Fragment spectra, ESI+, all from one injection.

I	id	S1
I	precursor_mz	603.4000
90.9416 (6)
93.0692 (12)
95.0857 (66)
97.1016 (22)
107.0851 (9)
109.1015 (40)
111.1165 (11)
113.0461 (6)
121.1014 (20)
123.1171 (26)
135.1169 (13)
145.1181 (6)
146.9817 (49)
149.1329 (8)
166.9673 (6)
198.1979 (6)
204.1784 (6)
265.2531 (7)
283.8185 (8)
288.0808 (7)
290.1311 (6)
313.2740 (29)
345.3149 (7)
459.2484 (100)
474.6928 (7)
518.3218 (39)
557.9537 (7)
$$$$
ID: Fragments with one fitting formula: 149.1329 C11H17+, 135.1169 C10H15+, 123.1171 C9H15+, 121.1014 C9H13+, 111.1165 C8H15+, 109.1015 C8H13+, 107.0851 C8H11+, 97.1016 C7H13+, 95.0857 C7H11+. Formula: undetermined. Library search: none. It comes off at 1000 s.

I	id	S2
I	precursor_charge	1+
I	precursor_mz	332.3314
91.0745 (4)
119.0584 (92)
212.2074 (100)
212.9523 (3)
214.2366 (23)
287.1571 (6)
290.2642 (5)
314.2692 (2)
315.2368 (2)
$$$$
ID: Ion formula C23H42N+; adduct and structure open. A better scan would help confirm this. Much of the strong signal is not assigned to this ion. It comes off at 996 s.

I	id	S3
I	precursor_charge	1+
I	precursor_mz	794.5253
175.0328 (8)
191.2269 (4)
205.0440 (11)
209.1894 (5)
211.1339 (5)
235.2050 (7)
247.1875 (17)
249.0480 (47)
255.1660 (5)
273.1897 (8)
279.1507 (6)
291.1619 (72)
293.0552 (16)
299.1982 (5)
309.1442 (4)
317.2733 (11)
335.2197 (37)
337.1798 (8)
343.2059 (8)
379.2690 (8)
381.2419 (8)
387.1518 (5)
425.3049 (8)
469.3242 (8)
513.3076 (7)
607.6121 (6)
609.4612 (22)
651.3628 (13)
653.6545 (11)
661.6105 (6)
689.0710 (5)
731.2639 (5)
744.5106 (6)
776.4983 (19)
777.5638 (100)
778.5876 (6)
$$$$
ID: Ion formula C40H76NO14+; adduct and structure open. A better scan would help confirm this. It comes off at 1006 s.

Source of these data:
Sample origin: Mus musculus
Instrument: LTQ Orbitrap Velos
Preparation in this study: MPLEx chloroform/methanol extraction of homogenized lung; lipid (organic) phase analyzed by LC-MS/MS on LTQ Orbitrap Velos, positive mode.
Time: 2 days
Material: lung
Method: lipidomics LC-MS/MS positive mode, LTQ Orbitrap Velos
Project: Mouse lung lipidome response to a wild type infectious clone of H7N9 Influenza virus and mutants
Keywords: omics, lipidomics, H7N9
